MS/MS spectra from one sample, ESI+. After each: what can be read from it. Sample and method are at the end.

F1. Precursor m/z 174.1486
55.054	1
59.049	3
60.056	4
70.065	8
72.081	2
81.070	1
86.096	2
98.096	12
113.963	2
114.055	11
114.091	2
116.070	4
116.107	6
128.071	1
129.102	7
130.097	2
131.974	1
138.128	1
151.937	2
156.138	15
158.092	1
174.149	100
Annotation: Composition C9H20NO2+; not identified further. (p = 1.00). It comes off at 0.3 min.
Ranked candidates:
Triisopropanolamine, CC(O)CN(CC(C)O)CC(C)O as [M+H-H2O]+, p=30%
1-(2,6-dimethylmorpholin-4-yl)propan-2-ol, CC(O)CN1CC(C)OC(C)C1 as [M+H]+, p=15%
none of these, p=55%
Assigned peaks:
174.149 C9H20NO2+ precursor
156.138 C9H18NO+
138.128 C9H16N+
116.107 C6H14NO+
116.070 C5H10NO2+
114.091 C6H12NO+
98.096 C6H12N+
86.096 C5H12N+
81.070 C6H9+
72.081 C4H10N+
70.065 C4H8N+
59.049 C3H7O+
55.054 C4H7+

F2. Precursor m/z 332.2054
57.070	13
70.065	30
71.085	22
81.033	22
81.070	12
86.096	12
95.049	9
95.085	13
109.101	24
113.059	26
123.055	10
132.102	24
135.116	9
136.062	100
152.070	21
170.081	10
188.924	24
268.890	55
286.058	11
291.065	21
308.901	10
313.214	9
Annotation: Best ion formula, uncertain: C16H30NO6+. A better scan would help confirm this. It comes off at 0.4 min.

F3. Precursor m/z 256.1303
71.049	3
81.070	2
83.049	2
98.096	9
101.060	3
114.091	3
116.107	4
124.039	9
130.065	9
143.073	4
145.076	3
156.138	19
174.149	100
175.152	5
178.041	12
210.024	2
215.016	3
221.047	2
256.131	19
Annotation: Small ions: 174.149 C9H20NO2+, 156.138 C9H18NO+, 130.065 C9H8N+, 124.039 C6H6NO2+, 98.096 C6H12N+. It comes off at 0.4 min.

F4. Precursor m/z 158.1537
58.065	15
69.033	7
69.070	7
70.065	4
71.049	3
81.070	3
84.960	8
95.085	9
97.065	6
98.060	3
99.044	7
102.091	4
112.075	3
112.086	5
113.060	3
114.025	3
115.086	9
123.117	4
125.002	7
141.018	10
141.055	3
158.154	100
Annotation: Best ion formula, uncertain: C9H20NO+. It comes off at 0.4 min.

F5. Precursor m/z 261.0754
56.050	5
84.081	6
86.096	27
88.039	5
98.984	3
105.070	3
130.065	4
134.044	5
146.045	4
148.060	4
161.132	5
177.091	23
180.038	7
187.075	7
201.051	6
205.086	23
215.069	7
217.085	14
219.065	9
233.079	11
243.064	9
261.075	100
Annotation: Mass differences fit C2H2O to 219.065, CO2 to 217.085, CH2O2 to 215.069, C2H2O3 to 187.075. Small ions: 130.065 C9H8N+, 105.070 C8H9+, 88.039 C3H6NO2+, 86.096 C5H12N+, 84.081 C5H10N+, 56.050 C3H6N+. It comes off at 0.4 min.

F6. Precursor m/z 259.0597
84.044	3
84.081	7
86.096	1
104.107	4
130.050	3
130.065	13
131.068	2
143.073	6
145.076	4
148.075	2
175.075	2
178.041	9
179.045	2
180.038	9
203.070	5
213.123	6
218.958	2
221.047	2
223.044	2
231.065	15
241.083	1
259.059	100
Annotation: Mass differences fit CO to 231.065. Small ions: 130.050 C5H8NO3+, 104.107 C5H14NO+, 84.081 C5H10N+, 84.044 C4H6NO+. It comes off at 0.4 min.

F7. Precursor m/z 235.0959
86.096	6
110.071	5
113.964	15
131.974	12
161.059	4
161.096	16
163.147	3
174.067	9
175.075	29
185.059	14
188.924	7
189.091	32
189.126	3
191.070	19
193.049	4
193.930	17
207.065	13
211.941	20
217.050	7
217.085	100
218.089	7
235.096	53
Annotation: Ion C13H15O4+, likely [M+H]+ of C13H14O4; structure open. (p = 0.86). It comes off at 0.4 min.
Assigned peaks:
235.096 C13H15O4+ precursor
217.085 C13H13O3+
207.065 C11H11O4+
193.049 C10H9O4+
191.070 C11H11O3+
189.091 C12H13O2+
185.059 C12H9O2+
175.075 C11H11O2+
161.096 C11H13O+
161.059 C10H9O2+

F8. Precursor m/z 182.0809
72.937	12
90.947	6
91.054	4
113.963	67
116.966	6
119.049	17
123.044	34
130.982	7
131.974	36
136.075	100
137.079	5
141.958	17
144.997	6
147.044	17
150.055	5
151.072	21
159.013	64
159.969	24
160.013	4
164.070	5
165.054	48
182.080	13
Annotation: [M+H]+ of C9H11NO3: Tyrosine, NC(Cc1ccc(O)cc1)C(=O)O. Much of the strong signal is not assigned to this ion. It comes off at 0.4 min.

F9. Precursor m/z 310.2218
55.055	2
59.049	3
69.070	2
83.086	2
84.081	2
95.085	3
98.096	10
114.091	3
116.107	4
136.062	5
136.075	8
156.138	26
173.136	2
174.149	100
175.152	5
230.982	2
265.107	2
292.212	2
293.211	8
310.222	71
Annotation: Best ion formula, uncertain: C14H32NO6+. (p = 0.90). It comes off at 0.4 min.
Assigned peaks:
310.222 C14H32NO6+ precursor
174.149 C9H20NO2+
156.138 C9H18NO+
136.075 C8H10NO+
116.107 C6H14NO+
98.096 C6H12N+

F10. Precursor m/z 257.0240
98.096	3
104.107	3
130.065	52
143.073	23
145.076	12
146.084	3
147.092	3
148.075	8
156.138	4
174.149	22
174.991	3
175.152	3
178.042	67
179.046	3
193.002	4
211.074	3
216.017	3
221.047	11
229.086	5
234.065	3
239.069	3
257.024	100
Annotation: Best ion formula, uncertain: C11H11Cl2N2O+. (p = 0.84). It comes off at 0.4 min.
Assigned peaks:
257.024 C11H11Cl2N2O+ precursor
221.047 C11H10ClN2O+
178.042 C10H9ClN+
148.075 C9H10NO+
145.076 C9H9N2+
143.073 C10H9N+•
130.065 C9H8N+

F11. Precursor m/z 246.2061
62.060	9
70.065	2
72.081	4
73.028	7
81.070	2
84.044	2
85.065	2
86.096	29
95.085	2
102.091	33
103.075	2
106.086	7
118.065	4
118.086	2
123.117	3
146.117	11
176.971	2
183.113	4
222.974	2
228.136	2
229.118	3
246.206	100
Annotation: Best ion formula, uncertain: C13H28NO3+. (p = 0.81). It comes off at 0.4 min.
Ranked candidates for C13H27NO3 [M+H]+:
CC1(C)CC(O)CC(C)(C)N1CCOCCO (in silico), p=7%
CC(C)(O)CON1C(C)(C)CC(O)CC1(C)C, p=4%
none of these, p=89%
Assigned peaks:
246.206 C13H28NO3+ precursor
146.117 C7H16NO2+
123.117 C9H15+
118.086 C5H12NO2+
106.086 C4H12NO2+
103.075 C5H11O2+
102.091 C5H12NO+
95.085 C7H11+
86.096 C5H12N+
85.065 C5H9O+
84.044 C4H6NO+
81.070 C6H9+
73.028 C3H5O2+
72.081 C4H10N+
70.065 C4H8N+
62.060 C2H8NO+

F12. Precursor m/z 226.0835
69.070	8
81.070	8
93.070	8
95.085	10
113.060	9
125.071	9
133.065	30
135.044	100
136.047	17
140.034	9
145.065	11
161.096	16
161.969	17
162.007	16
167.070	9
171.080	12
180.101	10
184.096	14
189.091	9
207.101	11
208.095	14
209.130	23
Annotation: Candidate ion formulas, none certain: C7H17NO5P+ (score 0.11, explains 53%). Small ions: 140.034 C6H6NO3+, 125.071 C6H9N2O+, 113.060 C6H9O2+, 95.085 C7H11+, 93.070 C7H9+, 81.070 C6H9+, 69.070 C5H9+. It comes off at 0.4 min.

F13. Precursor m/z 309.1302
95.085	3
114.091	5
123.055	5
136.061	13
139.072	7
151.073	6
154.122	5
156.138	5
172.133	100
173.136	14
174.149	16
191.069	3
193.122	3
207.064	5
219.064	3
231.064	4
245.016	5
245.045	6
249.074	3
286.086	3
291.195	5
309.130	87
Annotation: Composition C12H17N6O4+; not identified further. A better scan would help confirm this. It comes off at 0.4 min.

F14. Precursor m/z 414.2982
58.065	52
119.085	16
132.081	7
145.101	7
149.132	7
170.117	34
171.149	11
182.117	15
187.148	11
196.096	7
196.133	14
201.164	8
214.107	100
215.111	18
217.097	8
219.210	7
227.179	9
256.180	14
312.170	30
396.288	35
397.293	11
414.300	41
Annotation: Ion C26H40NO3+, likely [M+H]+ of C26H39NO3; structure open. It comes off at 0.4 min.

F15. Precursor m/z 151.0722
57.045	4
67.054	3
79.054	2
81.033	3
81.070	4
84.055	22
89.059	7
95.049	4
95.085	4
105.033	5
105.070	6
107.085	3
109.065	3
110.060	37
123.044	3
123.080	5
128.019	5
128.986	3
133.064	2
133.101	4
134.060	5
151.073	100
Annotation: Best ion formula, uncertain: C7H12NaO2+. This ion alone may not settle the call. It comes off at 0.4 min.

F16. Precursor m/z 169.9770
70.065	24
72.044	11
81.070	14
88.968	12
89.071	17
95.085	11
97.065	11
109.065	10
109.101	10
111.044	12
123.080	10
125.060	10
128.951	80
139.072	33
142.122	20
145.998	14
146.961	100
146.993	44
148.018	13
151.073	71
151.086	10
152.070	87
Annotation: Reads as iron adduct ion (FeC4H6N2O2+). A better scan would help confirm this. (p = 0.86). It comes off at 0.4 min.

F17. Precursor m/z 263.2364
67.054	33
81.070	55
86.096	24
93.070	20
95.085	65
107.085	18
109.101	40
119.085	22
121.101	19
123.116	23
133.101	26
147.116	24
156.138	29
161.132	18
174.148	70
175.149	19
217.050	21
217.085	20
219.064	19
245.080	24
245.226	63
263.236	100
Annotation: Mass differences fit H2O to 245.226. Small ions: 161.132 C12H17+, 147.116 C11H15+, 133.101 C10H13+, 123.116 C9H15+, 121.101 C9H13+, 119.085 C9H11+, 109.101 C8H13+, 107.085 C8H11+, 95.085 C7H11+, 93.070 C7H9+, 81.070 C6H9+, 67.054 C5H7+. It comes off at 0.4 min.

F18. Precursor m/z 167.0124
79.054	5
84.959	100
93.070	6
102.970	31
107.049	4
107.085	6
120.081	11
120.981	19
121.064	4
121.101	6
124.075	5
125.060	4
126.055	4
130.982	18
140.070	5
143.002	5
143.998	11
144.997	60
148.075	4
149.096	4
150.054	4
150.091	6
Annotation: Reads as inorganic or metal-containing ion. A better scan would help confirm this. (p = 0.78). It comes off at 0.5 min.

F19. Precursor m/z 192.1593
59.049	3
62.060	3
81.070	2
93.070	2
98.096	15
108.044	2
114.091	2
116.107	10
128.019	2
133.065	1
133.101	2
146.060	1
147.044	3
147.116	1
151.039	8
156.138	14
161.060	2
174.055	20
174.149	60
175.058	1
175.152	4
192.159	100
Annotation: Tentatively Triisopropanolamine, CC(O)CN(CC(C)O)CC(C)O or a related isomer (C9H21NO3, [M+H]+). (p = 0.62). It comes off at 0.5 min.
Ranked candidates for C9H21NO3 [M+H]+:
Triisopropanolamine, CC(O)CN(CC(C)O)CC(C)O, p=49%
1-[2-hydroxypropan-2-yl(1-hydroxypropyl)amino]propan-1-ol, CCC(O)N(C(O)CC)C(C)(C)O, p=5%
none of these, p=46%
Assigned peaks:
192.159 C9H22NO3+ precursor
174.149 C9H20NO2+
156.138 C9H18NO+
116.107 C6H14NO+
98.096 C6H12N+
62.060 C2H8NO+
59.049 C3H7O+

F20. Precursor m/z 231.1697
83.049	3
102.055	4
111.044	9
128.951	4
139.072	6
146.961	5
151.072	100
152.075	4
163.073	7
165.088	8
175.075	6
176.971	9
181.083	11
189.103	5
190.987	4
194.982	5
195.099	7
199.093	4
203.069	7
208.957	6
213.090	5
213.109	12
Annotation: Composition C11H23N2O3+; not identified further. A better scan would help confirm this. Much of the strong signal is not assigned to this ion. It comes off at 0.5 min.

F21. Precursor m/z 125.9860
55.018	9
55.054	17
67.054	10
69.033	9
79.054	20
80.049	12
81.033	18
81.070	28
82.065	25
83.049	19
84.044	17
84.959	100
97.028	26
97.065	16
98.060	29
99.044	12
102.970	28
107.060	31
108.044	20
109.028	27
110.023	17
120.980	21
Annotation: Unknown. It comes off at 0.5 min.

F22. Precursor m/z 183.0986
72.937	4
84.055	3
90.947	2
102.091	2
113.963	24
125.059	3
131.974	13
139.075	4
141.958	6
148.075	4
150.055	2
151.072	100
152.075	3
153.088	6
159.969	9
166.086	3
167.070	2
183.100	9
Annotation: Best ion formula, uncertain: C6H11N6O+. Possibly formed in the source. (p = 0.88). It comes off at 0.5 min.

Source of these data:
Species named by the depositors: Alternaria
Mass spectrometer: Q Exactive
Study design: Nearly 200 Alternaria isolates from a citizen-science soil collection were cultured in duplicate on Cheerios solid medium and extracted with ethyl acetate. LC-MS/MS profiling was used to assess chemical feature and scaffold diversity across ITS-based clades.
Material: fungal culture extract
Method: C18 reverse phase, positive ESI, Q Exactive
Time: 3 weeks
Extract: ethyl acetate
Dataset: Chemical and Genetic Fungal Diversity
Repository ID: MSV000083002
